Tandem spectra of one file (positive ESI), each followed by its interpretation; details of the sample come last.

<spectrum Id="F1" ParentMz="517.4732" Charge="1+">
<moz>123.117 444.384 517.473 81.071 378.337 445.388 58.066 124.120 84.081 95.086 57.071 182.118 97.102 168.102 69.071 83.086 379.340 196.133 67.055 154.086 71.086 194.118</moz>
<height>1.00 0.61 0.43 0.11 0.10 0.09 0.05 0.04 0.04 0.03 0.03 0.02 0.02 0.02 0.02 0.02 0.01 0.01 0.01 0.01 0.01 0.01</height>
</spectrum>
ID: Ranked ion formulas (unconfirmed): C33H61N2O2+ (score 0.73, explains 72%). The first would be C33H60N2O2 as [M+H]+. If C33H61N2O2+: fragment formulas: 444.384 C29H50NO2+, 378.337 C24H44NO2+, 123.117 C9H15+, 81.071 C6H9+, 58.066 C3H8N+. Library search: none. Observed at 0.7 min.

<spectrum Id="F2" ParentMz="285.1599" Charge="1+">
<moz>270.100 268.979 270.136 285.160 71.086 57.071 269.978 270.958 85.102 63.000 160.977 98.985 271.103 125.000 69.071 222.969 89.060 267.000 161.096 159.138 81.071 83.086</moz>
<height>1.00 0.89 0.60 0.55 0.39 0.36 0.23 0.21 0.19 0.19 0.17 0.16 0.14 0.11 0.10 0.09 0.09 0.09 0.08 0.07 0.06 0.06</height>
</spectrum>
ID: Tentative composition C17H21N2O2+. Observed at 1.3 min.

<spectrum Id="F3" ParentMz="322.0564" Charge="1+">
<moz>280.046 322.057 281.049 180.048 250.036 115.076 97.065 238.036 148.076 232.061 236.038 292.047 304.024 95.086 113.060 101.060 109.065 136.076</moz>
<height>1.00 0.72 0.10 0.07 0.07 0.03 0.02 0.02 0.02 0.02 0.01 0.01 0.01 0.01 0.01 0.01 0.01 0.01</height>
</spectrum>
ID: Mass differences fit C2H2O to 280.046. Ranked ion formulas (unconfirmed): C14H12NO8+ (score 0.72, explains 77%). If C14H12NO8+: fragment formulas: 280.046 C12H10NO7+, 250.036 C11H8NO6+. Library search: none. Observed at 8.9 min.

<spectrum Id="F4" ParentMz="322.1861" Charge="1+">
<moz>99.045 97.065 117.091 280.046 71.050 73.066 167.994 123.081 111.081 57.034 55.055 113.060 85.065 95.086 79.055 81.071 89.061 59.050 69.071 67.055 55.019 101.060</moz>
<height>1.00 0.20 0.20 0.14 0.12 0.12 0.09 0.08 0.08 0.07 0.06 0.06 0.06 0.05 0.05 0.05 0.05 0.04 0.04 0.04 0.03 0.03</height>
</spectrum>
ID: Tentative composition C14H28NO7+. (p = 0.82). Observed at 12.1 min.
Fragment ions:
  55.055 = C4H7+
  57.034 = C3H5O+
  59.050 = C3H7O+
  71.050 = C4H7O+
  73.066 = C4H9O+
  79.055 = C6H7+
  81.071 = C6H9+
  85.065 = C5H9O+
  89.061 = C4H9O2+
  95.086 = C7H11+
  97.065 = C6H9O+
  99.045 = C5H7O2+
  111.081 = C7H11O+
  113.060 = C6H9O2+
  117.091 = C6H13O2+
  123.081 = C8H11O+

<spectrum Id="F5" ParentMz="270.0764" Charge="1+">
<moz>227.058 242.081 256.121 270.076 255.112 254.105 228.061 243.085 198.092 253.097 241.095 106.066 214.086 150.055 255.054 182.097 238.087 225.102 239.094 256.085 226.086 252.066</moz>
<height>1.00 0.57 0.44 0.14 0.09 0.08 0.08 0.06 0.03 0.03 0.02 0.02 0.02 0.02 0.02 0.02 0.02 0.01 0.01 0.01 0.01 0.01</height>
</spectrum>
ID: C15H12NO4+; most likely C15H11NO4 as [M+H]+. No structure assigned. Observed at 15.3 min.

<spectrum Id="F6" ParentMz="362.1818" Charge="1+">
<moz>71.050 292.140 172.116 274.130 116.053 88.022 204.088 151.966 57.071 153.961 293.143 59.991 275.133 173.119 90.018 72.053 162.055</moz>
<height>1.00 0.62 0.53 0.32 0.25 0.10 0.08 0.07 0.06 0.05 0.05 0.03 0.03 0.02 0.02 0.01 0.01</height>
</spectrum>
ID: Low-mass fragments fit 71.050 C4H7O+. Ranked ion formulas (unconfirmed): C17H32NO3S2+ (score 0.15, explains 68%). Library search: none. Observed at 17.3 min.

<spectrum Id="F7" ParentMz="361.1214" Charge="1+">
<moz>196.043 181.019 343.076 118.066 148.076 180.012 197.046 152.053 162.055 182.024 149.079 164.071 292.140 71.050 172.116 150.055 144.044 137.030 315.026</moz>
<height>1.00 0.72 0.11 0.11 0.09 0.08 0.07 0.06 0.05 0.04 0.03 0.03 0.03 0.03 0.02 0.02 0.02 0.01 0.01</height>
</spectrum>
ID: C18H21N2O4S+; most likely C18H20N2O4S as [M+H]+. No structure assigned. (p = 0.84). Observed at 17.9 min.
Fragment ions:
  118.066 = C8H8N+
  148.076 = C9H10NO+
  152.053 = C8H10NS+
  162.055 = C9H8NO2+
  180.012 = C8H6NO2S+
  181.019 = C8H7NO2S+•
  196.043 = C9H10NO2S+
Chance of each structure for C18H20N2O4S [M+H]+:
  0.06 CN(C)c1ccc(C(=O)O)cc1Sc1cc(C(=O)O)ccc1N(C)C (in silico)
  0.04 CN(C)c1cc(C(=O)O)ccc1Sc1ccc(C(=O)O)cc1N(C)C (in silico)
  0.90 not listed

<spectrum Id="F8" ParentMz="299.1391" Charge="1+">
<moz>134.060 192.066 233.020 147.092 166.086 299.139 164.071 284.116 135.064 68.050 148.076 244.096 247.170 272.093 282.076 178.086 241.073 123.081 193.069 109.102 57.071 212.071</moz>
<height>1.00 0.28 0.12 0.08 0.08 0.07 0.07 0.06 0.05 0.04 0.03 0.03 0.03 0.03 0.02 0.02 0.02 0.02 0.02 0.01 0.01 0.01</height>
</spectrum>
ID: C17H19N2O3+; most likely C17H18N2O3 as [M+H]+. No structure assigned. (p = 0.71). Observed at 18.9 min.
Fragment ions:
  134.060 = C8H8NO+
  147.092 = C9H11N2+
  164.071 = C9H10NO2+
  166.086 = C9H12NO2+
  192.066 = C10H10NO3+
  299.139 = precursor

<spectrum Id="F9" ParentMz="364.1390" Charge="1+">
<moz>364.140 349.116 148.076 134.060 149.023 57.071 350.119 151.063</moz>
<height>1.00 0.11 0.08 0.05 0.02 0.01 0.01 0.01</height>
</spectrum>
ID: Ranked ion formulas (unconfirmed): C18H22NO7+ (score 0.84, explains 66%). If C18H22NO7+: fragment formulas: 149.023 C8H5O3+, 148.076 C9H10NO+, 134.060 C8H8NO+, 57.071 C4H9+. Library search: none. Observed at 22.5 min.

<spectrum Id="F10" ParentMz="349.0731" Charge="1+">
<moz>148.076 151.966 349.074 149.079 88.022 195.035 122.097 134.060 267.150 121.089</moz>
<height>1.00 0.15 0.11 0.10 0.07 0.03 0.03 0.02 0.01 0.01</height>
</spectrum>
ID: Low-mass fragments fit 148.076 C9H10NO+. Ranked ion formulas (unconfirmed): C16H14N4NaO2S+ (score 0.09, explains 84%). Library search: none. Observed at 22.5 min.

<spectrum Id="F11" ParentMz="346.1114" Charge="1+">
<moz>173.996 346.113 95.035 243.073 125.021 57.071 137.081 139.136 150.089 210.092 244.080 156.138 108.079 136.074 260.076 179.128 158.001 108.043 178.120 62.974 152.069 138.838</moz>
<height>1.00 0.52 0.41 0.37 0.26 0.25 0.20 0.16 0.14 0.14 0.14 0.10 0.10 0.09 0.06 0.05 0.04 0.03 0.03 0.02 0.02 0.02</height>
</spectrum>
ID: Low-mass fragments fit 137.081 C5H13O4+. Ranked ion formulas (unconfirmed): C18H20NO4S+ (score 0.22, explains 66%). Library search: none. Observed at 25.6 min.

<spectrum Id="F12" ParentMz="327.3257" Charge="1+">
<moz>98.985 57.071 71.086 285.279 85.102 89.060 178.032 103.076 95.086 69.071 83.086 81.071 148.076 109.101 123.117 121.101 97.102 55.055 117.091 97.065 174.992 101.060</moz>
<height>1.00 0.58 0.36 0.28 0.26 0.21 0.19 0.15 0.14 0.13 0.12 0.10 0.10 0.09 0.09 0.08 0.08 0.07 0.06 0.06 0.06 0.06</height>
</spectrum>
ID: C21H43O2+; most likely C21H42O2 as [M+H]+. No structure assigned. (p = 0.96). Observed at 26.4 min.
Fragment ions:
  55.055 = C4H7+
  57.071 = C4H9+
  69.071 = C5H9+
  71.086 = C5H11+
  81.071 = C6H9+
  83.086 = C6H11+
  85.102 = C6H13+
  95.086 = C7H11+
  97.065 = C6H9O+
  97.102 = C7H13+
  101.060 = C5H9O2+
  103.076 = C5H11O2+
  109.101 = C8H13+
  117.091 = C6H13O2+
  121.101 = C9H13+
  123.117 = C9H15+

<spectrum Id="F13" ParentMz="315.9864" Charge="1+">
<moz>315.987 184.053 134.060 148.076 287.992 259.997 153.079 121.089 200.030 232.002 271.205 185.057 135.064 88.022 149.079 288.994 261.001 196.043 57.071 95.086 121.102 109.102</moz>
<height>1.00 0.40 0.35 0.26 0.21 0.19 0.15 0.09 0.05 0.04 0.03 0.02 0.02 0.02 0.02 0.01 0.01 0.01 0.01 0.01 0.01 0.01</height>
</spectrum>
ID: Mass differences fit CO to 287.992. Ranked ion formulas (unconfirmed): C12H11ClNO3S2+ (score 0.12, explains 71%). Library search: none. Observed at 26.5 min.

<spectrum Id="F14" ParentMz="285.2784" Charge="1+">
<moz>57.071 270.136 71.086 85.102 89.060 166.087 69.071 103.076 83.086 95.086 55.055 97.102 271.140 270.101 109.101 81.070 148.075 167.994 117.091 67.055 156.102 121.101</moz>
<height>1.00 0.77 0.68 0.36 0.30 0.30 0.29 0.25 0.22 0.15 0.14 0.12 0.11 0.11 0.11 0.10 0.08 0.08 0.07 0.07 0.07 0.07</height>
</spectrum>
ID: [M+H]+ of C18H36O2; probably stearic acid, CCCCCCCCCCCCCCCCCC(=O)O or a near isomer. Class: Fatty Acyls. (p = 0.79). Observed at 26.9 min.
Fragment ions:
  55.055 = C4H7+
  57.071 = C4H9+
  67.055 = C5H7+
  69.071 = C5H9+
  71.086 = C5H11+
  81.070 = C6H9+
  83.086 = C6H11+
  85.102 = C6H13+
  95.086 = C7H11+
  97.102 = C7H13+
  103.076 = C5H11O2+
  109.101 = C8H13+
  117.091 = C6H13O2+
  121.101 = C9H13+
Chance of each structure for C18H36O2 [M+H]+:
  0.50 stearic acid, CCCCCCCCCCCCCCCCCC(=O)O
  0.06 ethyl hexadecanoate, CCCCCCCCCCCCCCCC(=O)OCC
  0.44 not listed

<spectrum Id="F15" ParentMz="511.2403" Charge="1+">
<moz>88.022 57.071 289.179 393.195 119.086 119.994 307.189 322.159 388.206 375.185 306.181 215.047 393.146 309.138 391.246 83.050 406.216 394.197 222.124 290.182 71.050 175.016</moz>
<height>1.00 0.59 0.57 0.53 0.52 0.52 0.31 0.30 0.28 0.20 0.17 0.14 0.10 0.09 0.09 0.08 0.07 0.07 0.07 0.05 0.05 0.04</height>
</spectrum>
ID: Low-mass fragments fit 119.086 C9H11+, 83.050 C5H7O+. No confident formula. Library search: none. Observed at 27.7 min.

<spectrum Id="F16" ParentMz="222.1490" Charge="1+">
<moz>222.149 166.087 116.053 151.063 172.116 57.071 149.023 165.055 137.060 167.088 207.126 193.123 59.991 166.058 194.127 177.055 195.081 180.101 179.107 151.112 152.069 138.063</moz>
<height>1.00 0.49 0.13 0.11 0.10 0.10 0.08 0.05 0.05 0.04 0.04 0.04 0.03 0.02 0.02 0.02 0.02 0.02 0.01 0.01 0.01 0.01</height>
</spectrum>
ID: Tentative composition C13H20NO2+. This scan alone may not settle the call. (p = 0.88). Observed at 28.2 min.
Fragment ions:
  57.071 = C4H9+
  137.060 = C8H9O2+ loss of C5H11N
  151.063 = C8H9NO2+•
  166.087 = C9H12NO2+ loss of C4H8
  193.123 = C12H17O2+ loss of CH3N
  222.149 = precursor

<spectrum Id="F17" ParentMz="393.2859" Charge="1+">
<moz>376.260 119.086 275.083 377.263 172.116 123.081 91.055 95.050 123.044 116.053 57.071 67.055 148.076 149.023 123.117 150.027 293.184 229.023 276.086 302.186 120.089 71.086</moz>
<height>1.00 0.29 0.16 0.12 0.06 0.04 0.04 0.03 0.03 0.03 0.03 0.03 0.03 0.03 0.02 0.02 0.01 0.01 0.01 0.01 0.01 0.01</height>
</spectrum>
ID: Tentative composition C21H37N4O3+. Observed at 30.1 min.

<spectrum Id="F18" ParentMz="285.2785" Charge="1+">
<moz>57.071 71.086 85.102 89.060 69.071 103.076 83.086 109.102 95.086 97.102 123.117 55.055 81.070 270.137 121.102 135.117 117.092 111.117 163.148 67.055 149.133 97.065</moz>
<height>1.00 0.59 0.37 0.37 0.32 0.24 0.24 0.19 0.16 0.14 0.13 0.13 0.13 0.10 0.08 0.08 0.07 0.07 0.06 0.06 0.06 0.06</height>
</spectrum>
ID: Tentatively the lipid FA 16:0 ethyl ester (C18H36O2, [M+H]+). (p = 0.52). Observed at 30.6 min.
Fragment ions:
  55.055 = C4H7+
  57.071 = C4H9+
  67.055 = C5H7+
  69.071 = C5H9+
  71.086 = C5H11+
  81.070 = C6H9+
  83.086 = C6H11+
  85.102 = C6H13+
  95.086 = C7H11+
  97.065 = C6H9O+
  97.102 = C7H13+
  103.076 = C5H11O2+
  109.102 = C8H13+
  111.117 = C8H15+
  117.092 = C6H13O2+
  121.102 = C9H13+
  123.117 = C9H15+
  135.117 = C10H15+
  149.133 = C11H17+

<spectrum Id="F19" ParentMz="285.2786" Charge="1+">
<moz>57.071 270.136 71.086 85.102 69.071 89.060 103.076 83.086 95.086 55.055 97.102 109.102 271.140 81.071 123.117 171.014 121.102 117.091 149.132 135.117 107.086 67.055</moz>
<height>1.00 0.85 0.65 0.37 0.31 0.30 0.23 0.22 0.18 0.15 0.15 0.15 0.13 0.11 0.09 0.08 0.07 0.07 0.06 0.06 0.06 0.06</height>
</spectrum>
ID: [M+H]+ of C18H36O2; a weak lead is stearic acid, CCCCCCCCCCCCCCCCCC(=O)O or something close to it. Class: Fatty Acyls. (p = 0.50). Observed at 31.7 min.
Fragment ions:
  55.055 = C4H7+
  57.071 = C4H9+
  67.055 = C5H7+
  69.071 = C5H9+
  71.086 = C5H11+
  81.071 = C6H9+
  83.086 = C6H11+
  85.102 = C6H13+
  95.086 = C7H11+
  97.102 = C7H13+
  103.076 = C5H11O2+
  107.086 = C8H11+
  109.102 = C8H13+
  117.091 = C6H13O2+
  121.102 = C9H13+
  123.117 = C9H15+
  135.117 = C10H15+
  149.132 = C11H17+
Chance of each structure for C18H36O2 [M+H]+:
  0.50 stearic acid, CCCCCCCCCCCCCCCCCC(=O)O
  0.06 ethyl hexadecanoate, CCCCCCCCCCCCCCCC(=O)OCC
  0.44 not listed

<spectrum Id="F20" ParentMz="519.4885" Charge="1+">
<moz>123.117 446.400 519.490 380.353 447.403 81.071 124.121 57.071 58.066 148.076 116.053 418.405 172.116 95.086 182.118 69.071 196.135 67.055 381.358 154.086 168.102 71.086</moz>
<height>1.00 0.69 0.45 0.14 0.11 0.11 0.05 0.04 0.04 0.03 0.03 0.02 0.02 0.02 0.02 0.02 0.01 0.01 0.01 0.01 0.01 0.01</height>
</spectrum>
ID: C33H63N2O2+; most likely C33H62N2O2 as [M+H]+. No structure assigned. (p = 0.79). Observed at 36.0 min.
Fragment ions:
  57.071 = C4H9+
  81.071 = C6H9+
  123.117 = C9H15+
  380.353 = C24H46NO2+
  446.400 = C29H52NO2+ loss of C4H11N
  519.490 = precursor
Chance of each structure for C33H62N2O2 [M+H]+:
  0.19 CCCCCCCCCCCCCCCCCCCCC1CC(=O)N(C2CC(C)(C)NC(C)(C)C2)C1=O (in silico)
  0.81 not listed

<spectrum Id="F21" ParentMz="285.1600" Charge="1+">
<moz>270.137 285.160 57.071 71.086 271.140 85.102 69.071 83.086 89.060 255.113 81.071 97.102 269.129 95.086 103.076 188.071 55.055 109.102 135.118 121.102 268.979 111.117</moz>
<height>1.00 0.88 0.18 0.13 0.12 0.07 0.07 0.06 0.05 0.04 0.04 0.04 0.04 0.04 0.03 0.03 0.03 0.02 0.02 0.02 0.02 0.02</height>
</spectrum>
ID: Composition C17H21N2O2+; not identified further. Observed at 36.1 min.

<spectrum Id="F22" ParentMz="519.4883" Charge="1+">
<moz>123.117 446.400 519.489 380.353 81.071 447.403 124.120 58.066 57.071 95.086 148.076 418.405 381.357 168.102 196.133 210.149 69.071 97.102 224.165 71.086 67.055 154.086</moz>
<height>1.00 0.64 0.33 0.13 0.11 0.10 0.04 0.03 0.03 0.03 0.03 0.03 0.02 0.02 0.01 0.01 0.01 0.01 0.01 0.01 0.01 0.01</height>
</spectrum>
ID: C33H63N2O2+; most likely C33H62N2O2 as [M+H]+. No structure assigned. (p = 0.79). Observed at 38.0 min.
Fragment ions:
  81.071 = C6H9+
  123.117 = C9H15+
  380.353 = C24H46NO2+
  446.400 = C29H52NO2+ loss of C4H11N
  519.489 = precursor
Chance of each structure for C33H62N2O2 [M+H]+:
  0.19 CCCCCCCCCCCCCCCCCCCCC1CC(=O)N(C2CC(C)(C)NC(C)(C)C2)C1=O (in silico)
  0.81 not listed

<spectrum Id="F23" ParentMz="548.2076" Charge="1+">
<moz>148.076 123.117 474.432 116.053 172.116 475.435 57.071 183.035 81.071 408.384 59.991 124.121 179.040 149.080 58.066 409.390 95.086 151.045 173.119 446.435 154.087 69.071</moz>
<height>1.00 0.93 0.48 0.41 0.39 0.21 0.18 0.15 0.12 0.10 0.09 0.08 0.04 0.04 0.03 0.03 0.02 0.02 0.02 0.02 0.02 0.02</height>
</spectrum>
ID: Low-mass fragments fit 148.076 C9H10NO+, 123.117 C9H15+, 81.071 C6H9+. No confident formula. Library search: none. Observed at 41.5 min.

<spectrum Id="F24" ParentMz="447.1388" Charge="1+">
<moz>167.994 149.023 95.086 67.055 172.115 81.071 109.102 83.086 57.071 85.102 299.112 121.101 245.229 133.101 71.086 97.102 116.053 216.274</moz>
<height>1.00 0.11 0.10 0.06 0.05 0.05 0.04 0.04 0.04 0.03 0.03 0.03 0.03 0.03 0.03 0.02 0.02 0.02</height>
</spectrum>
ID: Low-mass fragments fit 95.086 C7H11+, 81.071 C6H9+, 67.055 C5H7+. No confident formula. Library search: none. Observed at 44.1 min.

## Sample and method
Source given for the study: environmental samples
Method: hydroxyl derivatization
Dataset: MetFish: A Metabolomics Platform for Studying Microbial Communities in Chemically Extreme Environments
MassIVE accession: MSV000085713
